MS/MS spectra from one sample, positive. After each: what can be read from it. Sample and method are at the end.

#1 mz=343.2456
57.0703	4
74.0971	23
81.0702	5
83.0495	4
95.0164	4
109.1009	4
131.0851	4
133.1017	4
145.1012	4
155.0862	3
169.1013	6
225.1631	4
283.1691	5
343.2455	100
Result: Ion formula C17H36NaO5+; adduct and structure open. This ion alone may not settle the call. Observed at 9.6 min.

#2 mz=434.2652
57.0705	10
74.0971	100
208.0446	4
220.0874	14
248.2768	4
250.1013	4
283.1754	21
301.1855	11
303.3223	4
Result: Small ions: 74.0971 C4H12N+, 57.0705 C4H9+. Observed at 9.6 min.

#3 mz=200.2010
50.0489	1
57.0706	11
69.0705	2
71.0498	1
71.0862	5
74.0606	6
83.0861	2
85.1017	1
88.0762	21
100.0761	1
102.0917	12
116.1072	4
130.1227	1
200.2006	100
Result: Likely Dodecanamide, CCCCCCCCCCCC(N)=O or a close isomer (C12H25NO, [M+H]+). Likely class: Fatty Acyls. Confidence 0.76. Observed at 9.7 min.
Possible structures for C12H25NO [M+H]+ (probability): Dodecanamide, CCCCCCCCCCCC(N)=O, p=76% | none of these, p=24%
Assigned peaks: m/z 57.0706 C4H9+ (C8H17NO lost) | m/z 69.0705 C5H9+ (C7H17NO lost) | m/z 71.0498 C4H7O+ (C8H19N lost) | m/z 71.0862 C5H11+ (C7H15NO lost) | m/z 74.0606 C3H8NO+ (C9H18 lost) | m/z 83.0861 C6H11+ (C6H15NO lost) | m/z 85.1017 C6H13+ (C6H13NO lost) | m/z 88.0762 C4H10NO+ (C8H16 lost) | m/z 100.0761 C5H10NO+ (C7H16 lost) | m/z 102.0917 C5H12NO+ (C7H14 lost) | m/z 116.1072 C6H14NO+ (C6H12 lost) | m/z 130.1227 C7H16NO+ (C5H10 lost) | m/z 200.2006 precursor

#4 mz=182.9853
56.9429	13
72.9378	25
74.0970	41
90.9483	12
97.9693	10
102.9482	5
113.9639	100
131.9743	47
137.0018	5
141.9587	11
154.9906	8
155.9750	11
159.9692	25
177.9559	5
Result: Likely inorganic or metal-containing ion. Confidence 0.80. Observed at 9.7 min.

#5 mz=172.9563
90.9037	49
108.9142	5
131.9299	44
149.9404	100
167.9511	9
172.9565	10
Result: Likely inorganic or metal-containing ion. Confidence 0.80. Observed at 9.7 min.

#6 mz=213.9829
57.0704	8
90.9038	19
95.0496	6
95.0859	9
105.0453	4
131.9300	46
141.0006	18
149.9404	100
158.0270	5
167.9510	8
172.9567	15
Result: Likely inorganic or metal-containing ion. A better scan would help confirm this. Confidence 0.78. Observed at 9.7 min.

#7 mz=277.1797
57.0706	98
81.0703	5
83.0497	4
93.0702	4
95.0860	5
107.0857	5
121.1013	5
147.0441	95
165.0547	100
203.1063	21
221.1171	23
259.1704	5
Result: [M+H]+ of C17H24O3; best candidate, uncertain: 3,5-Di-tert-butyl-4-hydroxycinnamic acid, (E)-, CC(C)(C)c1cc(C=CC(=O)O)cc(C(C)(C)C)c1O. Confidence 0.70. Observed at 9.7 min.
Possible structures for C17H24O3 [M+H]+ (probability): 3,5-Di-tert-butyl-4-hydroxycinnamic acid, (E)-, CC(C)(C)c1cc(C=CC(=O)O)cc(C(C)(C)C)c1O, p=70% | 6,8-ditert-butyl-2-hydroxy-2,3-dihydrochromen-4-one, CC(C)(C)c1cc2c(c(C(C)(C)C)c1)OC(O)CC2=O, p=4% | none of these, p=26%
Assigned peaks: m/z 57.0706 C4H9+ | m/z 81.0703 C6H9+ (C11H16O3 lost) | m/z 83.0497 C5H7O+ (C12H18O2 lost) | m/z 93.0702 C7H9+ (C10H16O3 lost) | m/z 95.0860 C7H11+ (C10H14O3 lost) | m/z 107.0857 C8H11+ (C9H14O3 lost) | m/z 121.1013 C9H13+ (C8H12O3 lost) | m/z 147.0441 C9H7O2+ (C8H18O lost) | m/z 165.0547 C9H9O3+ (C8H16 lost) | m/z 203.1063 C13H15O2+ (C4H10O lost) | m/z 221.1171 C13H17O3+ (C4H8 lost) | m/z 259.1704 C17H23O2+ (H2O lost)

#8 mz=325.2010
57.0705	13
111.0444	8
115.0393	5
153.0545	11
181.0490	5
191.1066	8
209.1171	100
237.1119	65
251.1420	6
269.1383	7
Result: Ion C18H29O5+, likely [M+H]+ of C18H28O5; structure open. Confidence 0.82. Observed at 9.7 min.
Assigned peaks: m/z 57.0705 C4H9+ | m/z 111.0444 C6H7O2+ | m/z 115.0393 C5H7O3+ | m/z 153.0545 C8H9O3+ (C10H20O2 lost) | m/z 191.1066 C12H15O2+ (C6H14O3 lost) | m/z 209.1171 C12H17O3+ (C6H12O2 lost) | m/z 237.1119 C13H17O4+ (C5H12O lost) | m/z 269.1383 C14H21O5+ (C4H8 lost)

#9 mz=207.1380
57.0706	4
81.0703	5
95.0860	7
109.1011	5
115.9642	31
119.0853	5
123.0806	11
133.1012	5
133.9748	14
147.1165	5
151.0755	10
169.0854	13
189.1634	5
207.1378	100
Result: Ion formula C13H19O2+; adduct and structure open. Observed at 9.8 min.

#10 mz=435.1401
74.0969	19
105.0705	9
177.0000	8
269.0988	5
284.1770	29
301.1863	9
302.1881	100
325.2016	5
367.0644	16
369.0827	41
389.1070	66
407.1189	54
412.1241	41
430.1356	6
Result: Small ions: 105.0705 C8H9+, 74.0969 C4H12N+. Observed at 9.8 min.

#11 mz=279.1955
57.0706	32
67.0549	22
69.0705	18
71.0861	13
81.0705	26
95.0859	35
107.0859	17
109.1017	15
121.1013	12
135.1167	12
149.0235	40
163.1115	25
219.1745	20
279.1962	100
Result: Ion formula C17H27O3+; adduct and structure open. Confidence 1.00. Observed at 9.8 min.
Assigned peaks: m/z 57.0706 C4H9+ | m/z 67.0549 C5H7+ | m/z 69.0705 C5H9+ | m/z 71.0861 C5H11+ | m/z 81.0705 C6H9+ (C11H18O3 lost) | m/z 95.0859 C7H11+ (C10H16O3 lost) | m/z 107.0859 C8H11+ (C9H16O3 lost) | m/z 109.1017 C8H13+ (C9H14O3 lost) | m/z 121.1013 C9H13+ (C8H14O3 lost) | m/z 135.1167 C10H15+ (C7H12O3 lost) | m/z 163.1115 C11H15O+ (C6H12O2 lost) | m/z 219.1745 C15H23O+ (C2H4O2 lost) | m/z 279.1962 precursor

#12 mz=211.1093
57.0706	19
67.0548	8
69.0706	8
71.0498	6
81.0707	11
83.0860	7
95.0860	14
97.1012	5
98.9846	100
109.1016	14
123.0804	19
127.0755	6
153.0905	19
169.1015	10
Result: Ion formula probably C8H20O4P+. Confidence 0.73. Observed at 9.8 min.
Assigned peaks: m/z 57.0706 C4H9+ (C4H11O4P lost) | m/z 67.0548 C5H7+ (C3H13O4P lost) | m/z 69.0706 C5H9+ (C3H11O4P lost) | m/z 71.0498 C4H7O+ (C4H13O3P lost) | m/z 81.0707 C6H9+ (C2H11O4P lost) | m/z 83.0860 C6H11+ (C2H9O4P lost) | m/z 95.0860 C7H11+ (CH9O4P lost) | m/z 97.1012 C7H13+ (CH7O4P lost) | m/z 98.9846 H4O4P+ (C8H16 lost) | m/z 109.1016 C8H13+ (H7O4P lost) | m/z 123.0804 C8H11O+ (H9O3P lost)

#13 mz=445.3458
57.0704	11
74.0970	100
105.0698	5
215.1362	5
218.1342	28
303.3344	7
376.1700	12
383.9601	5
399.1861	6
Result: Candidate ion formulas, none certain: C24H49N2O3S+ (58% of fragment height). Small ions: 74.0970 C4H12N+, 57.0704 C4H9+. Observed at 9.9 min.

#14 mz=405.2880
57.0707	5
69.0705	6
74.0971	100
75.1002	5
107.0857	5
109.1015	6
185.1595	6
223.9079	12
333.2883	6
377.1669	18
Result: Ion formula probably C22H42KN2O2+. This ion alone may not settle the call. Confidence 0.55. Observed at 9.9 min.
Assigned peaks: m/z 57.0707 C4H9+ | m/z 69.0705 C5H9+ | m/z 74.0971 C4H12N+ | m/z 107.0857 C8H11+ | m/z 109.1015 C8H13+

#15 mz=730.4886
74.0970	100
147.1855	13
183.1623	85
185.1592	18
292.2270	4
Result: Candidate ion formulas, none certain: C42H68NO9+ (56% of fragment height). Top candidate: [M+H]+ of C42H67NO9. If C42H68NO9+: main product ions: 292.2270 C18H30NO2+, 74.0970 C4H12N+. Observed at 9.9 min.

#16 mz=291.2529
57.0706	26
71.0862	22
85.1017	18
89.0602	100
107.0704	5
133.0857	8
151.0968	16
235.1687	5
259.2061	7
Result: Tentatively 2-[2-(2-decoxyethoxy)ethoxy]ethanol, CCCCCCCCCCOCCOCCOCCO or a related isomer (C16H34O4, [M+H]+). Confidence 0.52. Observed at 9.9 min.
Possible structures for C16H34O4 [M+H]+ (probability): 2-[2-(2-decoxyethoxy)ethoxy]ethanol, CCCCCCCCCCOCCOCCOCCO, p=52% | 2-[2-(2-decan-2-yloxyethoxy)ethoxy]ethanol, CCCCCCCCC(C)OCCOCCOCCO, p=4% | none of these, p=44%
Assigned peaks: m/z 57.0706 C4H9+ | m/z 71.0862 C5H11+ | m/z 85.1017 C6H13+ | m/z 107.0704 C4H11O3+ (C12H24O lost) | m/z 151.0968 C6H15O4+ (C10H20 lost)

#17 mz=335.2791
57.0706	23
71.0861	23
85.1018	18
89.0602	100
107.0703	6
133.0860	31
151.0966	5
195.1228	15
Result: Tentatively 2-[2-[2-(2-decoxyethoxy)ethoxy]ethoxy]ethanol, CCCCCCCCCCOCCOCCOCCOCCO or a related isomer (C18H38O5, [M+H]+). Likely class: Organooxygen compounds. Confidence 0.70. Observed at 9.9 min.
Possible structures for C18H38O5 [M+H]+ (probability): 2-[2-[2-(2-decoxyethoxy)ethoxy]ethoxy]ethanol, CCCCCCCCCCOCCOCCOCCOCCO, p=70% | none of these, p=30%
Assigned peaks: m/z 57.0706 C4H9+ | m/z 71.0861 C5H11+ | m/z 85.1018 C6H13+ | m/z 107.0703 C4H11O3+ | m/z 151.0966 C6H15O4+ (C12H24O lost) | m/z 195.1228 C8H19O5+ (C10H20 lost)

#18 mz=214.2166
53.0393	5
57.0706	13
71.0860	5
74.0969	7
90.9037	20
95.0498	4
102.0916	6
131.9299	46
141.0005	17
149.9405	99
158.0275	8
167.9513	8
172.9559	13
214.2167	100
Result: Ion formula C13H28NO+; adduct and structure open. Some main peaks are unassigned, so the spectrum may be mixed. Observed at 9.9 min.

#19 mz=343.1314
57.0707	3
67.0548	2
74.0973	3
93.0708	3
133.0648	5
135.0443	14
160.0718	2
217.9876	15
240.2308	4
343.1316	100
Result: Small ions: 133.0648 C9H9O+, 67.0548 C5H7+. Observed at 9.9 min.

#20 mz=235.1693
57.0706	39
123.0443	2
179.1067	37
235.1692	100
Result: Likely 3,5-Ditert-butyl-4-hydroxybenzaldehyde, CC(C)(C)c1cc(C=O)cc(C(C)(C)C)c1O (C15H22O2, [M+H]+). Confidence 0.88. Observed at 10.0 min.
Possible structures for C15H22O2 [M+H]+ (probability): 3,5-Ditert-butyl-4-hydroxybenzaldehyde, CC(C)(C)c1cc(C=O)cc(C(C)(C)C)c1O, p=88% | 3,5-Di-tert-butylsalicylaldehyde, CC(C)(C)c1cc(C=O)c(O)c(C(C)(C)C)c1, p=6% | none of these, p=6%
Assigned peaks: m/z 57.0706 C4H9+ from *C(C)(C)C | m/z 123.0443 C7H7O2+ (C8H16 lost) | m/z 179.1067 C11H15O2+ from *c1cc(C=O)cc(C(C)(C)C)c1O | m/z 235.1692 precursor

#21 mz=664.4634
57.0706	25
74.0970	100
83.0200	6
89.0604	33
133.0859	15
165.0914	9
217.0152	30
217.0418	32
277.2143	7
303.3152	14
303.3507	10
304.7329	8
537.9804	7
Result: Ion formula C34H66NO11+; adduct and structure open. A better scan would help confirm this. Confidence 0.98. Observed at 10.0 min.
Assigned peaks: m/z 57.0706 C4H9+ | m/z 89.0604 C4H9O2+ | m/z 133.0859 C6H13O3+ | m/z 165.0914 C10H13O2+

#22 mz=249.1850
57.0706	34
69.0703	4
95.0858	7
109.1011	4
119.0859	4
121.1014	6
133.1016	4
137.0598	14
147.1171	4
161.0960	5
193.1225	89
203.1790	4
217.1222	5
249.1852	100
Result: Likely 3',5'-Bis(tert-butyl)-4'-hydroxyacetophenone, CC(=O)c1cc(C(C)(C)C)c(O)c(C(C)(C)C)c1 (C16H24O2, [M+H]+). Confidence 0.72. Observed at 10.0 min.
Possible structures for C16H24O2 [M+H]+ (probability): 3',5'-Bis(tert-butyl)-4'-hydroxyacetophenone, CC(=O)c1cc(C(C)(C)C)c(O)c(C(C)(C)C)c1, p=72% | 1-(3,5-ditert-butyl-2-hydroxyphenyl)ethanone, CC(=O)c1cc(C(C)(C)C)cc(C(C)(C)C)c1O, p=3% | 7-tert-butyl-2,2,8-trimethyl-3,4-dihydrochromen-6-ol, Cc1c2c(cc(O)c1C(C)(C)C)CCC(C)(C)O2, p=3% | none of these, p=22%
Assigned peaks: m/z 57.0706 C4H9+ from *C(C)(C)C | m/z 69.0703 C5H9+ (C11H16O2 lost) | m/z 95.0858 C7H11+ (C9H14O2 lost) | m/z 109.1011 C8H13+ (C8H12O2 lost) | m/z 119.0859 C9H11+ (C7H14O2 lost) | m/z 121.1014 C9H13+ (C7H12O2 lost) | m/z 133.1016 C10H13+ (C6H12O2 lost) | m/z 137.0598 C8H9O2+ (C8H16 lost) | m/z 147.1171 C11H15+ (C5H10O2 lost) | m/z 161.0960 C11H13O+ (C5H12O lost) | m/z 193.1225 C12H17O2+ from *c1cc(C(C)=O)cc(C(C)(C)C)c1O | m/z 203.1790 C15H23+ (CH2O2 lost) | m/z 249.1852 precursor

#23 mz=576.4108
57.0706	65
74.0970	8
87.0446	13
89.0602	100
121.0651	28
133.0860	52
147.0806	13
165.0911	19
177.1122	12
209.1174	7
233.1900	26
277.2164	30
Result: [M+NH4]+ of C30H54O9; best candidate, uncertain: Anapoe-X-114, CC(C)(C)CC(C)(C)c1ccc(OCCOCCOCCOCCOCCOCCOCCOCCO)cc1. Confidence 0.53. Observed at 10.0 min.
Possible structures for C30H54O9 [M+NH4]+ (probability): Anapoe-X-114, CC(C)(C)CC(C)(C)c1ccc(OCCOCCOCCOCCOCCOCCOCCOCCO)cc1, p=53% | CCCCCCCCc1ccc(OCCOCCOCCOCCOCCOCCOCCOCCO)cc1, p=11% | none of these, p=36%
Assigned peaks: m/z 57.0706 C4H9+ | m/z 87.0446 C4H7O2+ | m/z 89.0602 C4H9O2+ | m/z 121.0651 C8H9O+ | m/z 133.0860 C6H13O3+ | m/z 147.0806 C10H11O+ | m/z 165.0911 C10H13O2+ | m/z 177.1122 C8H17O4+ | m/z 209.1174 C12H17O3+ | m/z 233.1900 C16H25O+ | m/z 277.2164 C18H29O2+

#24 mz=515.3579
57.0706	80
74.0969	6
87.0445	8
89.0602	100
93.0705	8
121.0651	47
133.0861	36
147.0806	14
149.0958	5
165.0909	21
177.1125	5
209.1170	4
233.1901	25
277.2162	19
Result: Likely CC(C)(C)CC(C)(C)c1ccc(OCCOCCOCCOCCOCCOCCOCCO)cc1 (C28H50O8, [M+H]+). Confidence 0.72. Observed at 10.0 min.
Possible structures for C28H50O8 [M+H]+ (probability): CC(C)(C)CC(C)(C)c1ccc(OCCOCCOCCOCCOCCOCCOCCO)cc1, p=72% | none of these, p=28%
Assigned peaks: m/z 57.0706 C4H9+ from *C(C)(C)C | m/z 87.0445 C4H7O2+ | m/z 93.0705 C7H9+ | m/z 121.0651 C8H9O+ | m/z 147.0806 C10H11O+ | m/z 149.0958 C10H13O+ | m/z 165.0909 C10H13O2+ | m/z 209.1170 C12H17O3+ | m/z 233.1901 C16H25O+ from *CCOc1ccc(C(C)(C)CC(C)(C)C)cc1 | m/z 277.2162 C18H29O2+ from *CCOCCOc1ccc(C(C)(C)CC(C)(C)C)cc1

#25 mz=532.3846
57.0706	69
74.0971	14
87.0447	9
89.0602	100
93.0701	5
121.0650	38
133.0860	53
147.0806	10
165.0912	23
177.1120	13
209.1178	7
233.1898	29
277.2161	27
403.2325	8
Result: Likely CC(C)(C)CC(C)(C)c1ccc(OCCOCCOCCOCCOCCOCCOCCO)cc1 (C28H50O8, [M+NH4]+). Likely class: Benzene and substituted derivatives. Confidence 0.78. Observed at 10.0 min.
Possible structures for C28H50O8 [M+NH4]+ (probability): CC(C)(C)CC(C)(C)c1ccc(OCCOCCOCCOCCOCCOCCOCCO)cc1, p=78% | none of these, p=22%
Assigned peaks: m/z 57.0706 C4H9+ from *C(C)(C)C | m/z 87.0447 C4H7O2+ | m/z 93.0701 C7H9+ | m/z 121.0650 C8H9O+ | m/z 147.0806 C10H11O+ | m/z 165.0912 C10H13O2+ | m/z 209.1178 C12H17O3+ | m/z 233.1898 C16H25O+ from *CCOc1ccc(C(C)(C)CC(C)(C)C)cc1 | m/z 277.2161 C18H29O2+ from *CCOCCOc1ccc(C(C)(C)CC(C)(C)C)cc1 | m/z 403.2325 C20H35O8+ from *c1ccc(OCCOCCOCCOCCOCCOCCOCCO)cc1

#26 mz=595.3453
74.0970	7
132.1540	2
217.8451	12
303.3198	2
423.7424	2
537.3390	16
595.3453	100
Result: Ion formula C30H52NaO10+; adduct and structure open. This ion alone may not settle the call. Observed at 10.0 min.

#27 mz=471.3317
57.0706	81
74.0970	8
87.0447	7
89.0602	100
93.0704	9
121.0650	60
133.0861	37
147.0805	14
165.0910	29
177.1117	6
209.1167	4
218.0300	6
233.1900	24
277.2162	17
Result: Likely CC(C)(C)CC(C)(C)c1ccc(OCCOCCOCCOCCOCCOCCO)cc1 (C26H46O7, [M+H]+). Confidence 0.77. Observed at 10.0 min.
Possible structures for C26H46O7 [M+H]+ (probability): CC(C)(C)CC(C)(C)c1ccc(OCCOCCOCCOCCOCCOCCO)cc1, p=77% | none of these, p=23%
Assigned peaks: m/z 57.0706 C4H9+ from *C(C)(C)C | m/z 87.0447 C4H7O2+ | m/z 93.0704 C7H9+ | m/z 121.0650 C8H9O+ | m/z 147.0805 C10H11O+ | m/z 165.0910 C10H13O2+ | m/z 233.1900 C16H25O+ from *CCOc1ccc(C(C)(C)CC(C)(C)C)cc1 | m/z 277.2162 C18H29O2+ from *CCOCCOc1ccc(C(C)(C)CC(C)(C)C)cc1

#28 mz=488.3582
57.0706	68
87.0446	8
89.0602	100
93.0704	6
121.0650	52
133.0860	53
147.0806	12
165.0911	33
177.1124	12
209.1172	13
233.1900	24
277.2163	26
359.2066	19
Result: Likely CC(C)(C)CC(C)(C)c1ccc(OCCOCCOCCOCCOCCOCCO)cc1 (C26H46O7, [M+NH4]+). Likely class: Benzene and substituted derivatives. Confidence 0.78. Observed at 10.0 min.
Possible structures for C26H46O7 [M+NH4]+ (probability): CC(C)(C)CC(C)(C)c1ccc(OCCOCCOCCOCCOCCOCCO)cc1, p=78% | none of these, p=22%
Assigned peaks: m/z 57.0706 C4H9+ from *C(C)(C)C | m/z 87.0446 C4H7O2+ | m/z 93.0704 C7H9+ | m/z 121.0650 C8H9O+ | m/z 147.0806 C10H11O+ | m/z 165.0911 C10H13O2+ | m/z 209.1172 C12H17O3+ | m/z 233.1900 C16H25O+ from *CCOc1ccc(C(C)(C)CC(C)(C)C)cc1 | m/z 359.2066 C18H31O7+ from *c1ccc(OCCOCCOCCOCCOCCOCCO)cc1

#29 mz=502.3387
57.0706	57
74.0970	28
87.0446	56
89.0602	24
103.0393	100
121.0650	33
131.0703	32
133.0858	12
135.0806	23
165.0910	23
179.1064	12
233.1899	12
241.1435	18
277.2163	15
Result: Ion formula probably C26H48NO8+. Confidence 0.83. Observed at 10.0 min.
Assigned peaks: m/z 57.0706 C4H9+ | m/z 87.0446 C4H7O2+ | m/z 89.0602 C4H9O2+ | m/z 103.0393 C4H7O3+ | m/z 121.0650 C8H9O+ | m/z 131.0703 C6H11O3+ | m/z 133.0858 C6H13O3+ | m/z 135.0806 C9H11O+ | m/z 165.0910 C10H13O2+ | m/z 179.1064 C11H15O2+ | m/z 233.1899 C16H25O+ | m/z 241.1435 C13H21O4+ | m/z 277.2163 C18H29O2+

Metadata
Source given for the study: environmental samples
Acquired on: Q Exactive
This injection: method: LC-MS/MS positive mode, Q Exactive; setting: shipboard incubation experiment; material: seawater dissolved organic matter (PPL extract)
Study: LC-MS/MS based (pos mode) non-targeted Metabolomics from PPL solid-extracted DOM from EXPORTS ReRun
Tags: dom, EXPORTS, Marine Metabolomics
MassIVE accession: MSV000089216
